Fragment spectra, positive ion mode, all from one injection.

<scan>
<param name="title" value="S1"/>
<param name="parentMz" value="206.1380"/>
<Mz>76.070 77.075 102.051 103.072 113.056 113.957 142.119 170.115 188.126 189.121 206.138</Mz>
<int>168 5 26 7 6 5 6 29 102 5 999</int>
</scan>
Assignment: Tentative composition C9H20NO4+. A better scan would help confirm this. RT = 56 s

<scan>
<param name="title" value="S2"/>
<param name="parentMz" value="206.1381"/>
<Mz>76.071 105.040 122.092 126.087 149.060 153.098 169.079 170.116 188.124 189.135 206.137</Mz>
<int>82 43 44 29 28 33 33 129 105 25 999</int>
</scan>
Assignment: Ion formula C9H20NO4+; adduct and structure open. A better scan would help confirm this. RT = 53 s

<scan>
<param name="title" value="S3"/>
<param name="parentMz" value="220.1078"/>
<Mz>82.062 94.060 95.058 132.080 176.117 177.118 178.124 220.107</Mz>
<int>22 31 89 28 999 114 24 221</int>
<ion>"" "" "" "" "C10H14N3+ loss of CO2" "" "" "C11H14N3O2+ precursor"</ion>
</scan>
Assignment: Tentative composition C11H14N3O2+. This spectrum alone may not be enough to confirm it. Confidence 0.69. RT = 43 s

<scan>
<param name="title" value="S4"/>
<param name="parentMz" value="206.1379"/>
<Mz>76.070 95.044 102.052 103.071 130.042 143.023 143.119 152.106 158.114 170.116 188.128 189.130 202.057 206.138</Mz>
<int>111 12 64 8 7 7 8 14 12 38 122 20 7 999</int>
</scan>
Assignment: Best structure, with high confidence: Dexpanthenol, CC(C)(CO)C(O)C(=O)NCCCO (C9H19NO4, [M+H]+). RT = 54 s

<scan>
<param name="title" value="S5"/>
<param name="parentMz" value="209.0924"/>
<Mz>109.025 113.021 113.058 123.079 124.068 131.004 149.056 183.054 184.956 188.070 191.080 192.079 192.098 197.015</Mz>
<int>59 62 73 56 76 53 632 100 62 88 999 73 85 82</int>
<ion>"" "" "C6H9O2+ loss of C4H4N2O" "C8H11O+ loss of C2H2N2O2" "" "" "" "" "" "" "C10H11N2O2+ loss of H2O" "" "" ""</ion>
</scan>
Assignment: C10H13N2O3+; most likely C10H12N2O3 as [M+H]+. No structure assigned. A better scan would help confirm this. Confidence 0.74. RT = 43 s.
Candidates for C10H12N2O3 [M+H]+, with the chance of each: 2,3-dihydro-1,4-benzodioxin-6-ylmethylurea, NC(=O)NCc1ccc2c(c1)OCCO2, p=0.12 | other, p=0.88

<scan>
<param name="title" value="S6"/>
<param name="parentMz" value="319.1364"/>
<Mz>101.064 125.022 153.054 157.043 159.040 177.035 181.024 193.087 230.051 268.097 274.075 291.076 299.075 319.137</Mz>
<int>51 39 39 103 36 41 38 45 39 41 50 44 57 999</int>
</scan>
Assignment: Losses from the precursor: C2H7N to 274.075. RT = 35 s

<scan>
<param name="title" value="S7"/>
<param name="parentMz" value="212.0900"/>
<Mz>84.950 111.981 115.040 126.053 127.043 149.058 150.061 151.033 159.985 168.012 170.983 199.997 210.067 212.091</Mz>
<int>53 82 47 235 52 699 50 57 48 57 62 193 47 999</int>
<ion>"" "" "" "" "" "C9H9O2+ loss of CH5NO2" "" "" "" "" "" "" "" "C10H14NO4+ precursor"</ion>
</scan>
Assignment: Tentative composition C10H14NO4+. A better scan would help confirm this. Confidence 0.77. RT = 32 s

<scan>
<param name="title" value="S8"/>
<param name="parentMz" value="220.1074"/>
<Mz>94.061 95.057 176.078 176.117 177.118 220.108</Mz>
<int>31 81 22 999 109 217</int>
<ion>"" "" "" "C10H14N3+ loss of CO2" "" "C11H14N3O2+ precursor"</ion>
</scan>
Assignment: Tentative composition C11H14N3O2+. This spectrum alone may not be enough to confirm it. Confidence 0.57. RT = 44 s

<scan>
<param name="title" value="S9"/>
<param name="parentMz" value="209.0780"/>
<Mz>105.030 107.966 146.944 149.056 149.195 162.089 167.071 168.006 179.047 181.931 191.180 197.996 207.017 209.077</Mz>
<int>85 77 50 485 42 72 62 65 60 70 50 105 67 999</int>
<ion>"C5H6NaO+" "" "" "C7H10NaO2+ loss of C2H4O2" "" "" "C9H11O3+ loss of H3NaO" "" "" "" "" "" "" "C9H14NaO4+ precursor"</ion>
</scan>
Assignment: Tentative composition C9H14NaO4+. A better scan would help confirm this. Confidence 0.77. RT = 69 s

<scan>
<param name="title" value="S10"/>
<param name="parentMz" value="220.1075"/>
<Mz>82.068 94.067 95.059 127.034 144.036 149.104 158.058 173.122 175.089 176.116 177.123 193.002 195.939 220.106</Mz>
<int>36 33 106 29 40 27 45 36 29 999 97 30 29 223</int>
<ion>"" "" "C5H7N2+" "" "" "" "" "" "" "C10H14N3+ loss of CO2" "" "" "" "C11H14N3O2+ precursor"</ion>
</scan>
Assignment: Tentative composition C11H14N3O2+. This spectrum alone may not be enough to confirm it. Confidence 0.59. RT = 42 s

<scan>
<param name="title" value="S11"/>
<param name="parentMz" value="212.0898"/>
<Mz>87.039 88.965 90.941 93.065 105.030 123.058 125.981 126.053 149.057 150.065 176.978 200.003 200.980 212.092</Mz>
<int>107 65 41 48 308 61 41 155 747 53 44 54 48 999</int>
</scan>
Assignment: Tentative composition C10H14NO4+. Much of the strong signal is not assigned to this ion. RT = 34 s

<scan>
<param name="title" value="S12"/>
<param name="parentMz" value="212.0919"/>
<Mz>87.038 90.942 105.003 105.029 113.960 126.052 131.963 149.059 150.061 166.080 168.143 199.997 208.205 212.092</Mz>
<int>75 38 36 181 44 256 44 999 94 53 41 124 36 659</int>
<ion>"" "" "" "" "" "" "" "C9H9O2+ loss of CH5NO2" "" "" "" "" "" "C10H14NO4+ precursor"</ion>
</scan>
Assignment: C10H14NO4+; most likely C10H10O4 as [M+NH4]+. No structure assigned. Confidence 0.76. RT = 33 s.
Candidates for C10H10O4 [M+NH4]+, with the chance of each: 2-formyloxyethyl benzoate, O=COCCOC(=O)c1ccccc1 (in silico), p=0.19 | other, p=0.81

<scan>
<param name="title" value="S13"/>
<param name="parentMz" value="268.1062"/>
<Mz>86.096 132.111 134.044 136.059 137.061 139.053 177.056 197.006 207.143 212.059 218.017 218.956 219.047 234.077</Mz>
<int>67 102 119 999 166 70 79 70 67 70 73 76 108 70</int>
<ion>"" "" "C4H8NO4+" "C4H10NO4+" "" "" "" "" "" "" "" "" "" ""</ion>
</scan>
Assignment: Tentatively Adenosine, Nc1ncnc2c1ncn2C1OC(CO)C(O)C1O or a related isomer (C10H13N5O4, [M+H]+). A better scan would help confirm this. Confidence 0.52. RT = 25 s.
Candidates for C10H13N5O4 [M+H]+, with the chance of each: Adenosine, Nc1ncnc2c1ncn2C1OC(CO)C(O)C1O, p=0.21 | 2-(6-aminopurin-9-yl)-5-methoxyoxolane-3,4-diol, COC1OC(n2cnc3c(N)ncnc32)C(O)C1O, p=0.05 | other, p=0.74

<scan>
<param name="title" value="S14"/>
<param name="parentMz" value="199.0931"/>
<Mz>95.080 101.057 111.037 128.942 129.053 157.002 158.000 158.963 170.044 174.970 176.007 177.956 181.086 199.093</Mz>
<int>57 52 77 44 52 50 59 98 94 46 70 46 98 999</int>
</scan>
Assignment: Tentative composition C8H16NaO4+. Another ion of the same compound would help confirm this. RT = 67 s

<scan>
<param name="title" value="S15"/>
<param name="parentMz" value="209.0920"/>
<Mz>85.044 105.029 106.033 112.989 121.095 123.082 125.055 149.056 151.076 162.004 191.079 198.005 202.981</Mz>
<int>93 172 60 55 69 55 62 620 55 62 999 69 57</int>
<ion>"" "C2H5N2O3+" "" "" "" "C8H11O+ loss of C2H2N2O2" "" "" "C9H11O2+ loss of CH2N2O" "" "C10H11N2O2+ loss of H2O" "" ""</ion>
</scan>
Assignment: Tentative composition C10H13N2O3+. Confidence 0.65. RT = 44 s

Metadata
Organism: Homo sapiens
Instrument: maXis
Sample metadata: clinical group: healthy; material: skin
Project: DrugMetabolism
Tags: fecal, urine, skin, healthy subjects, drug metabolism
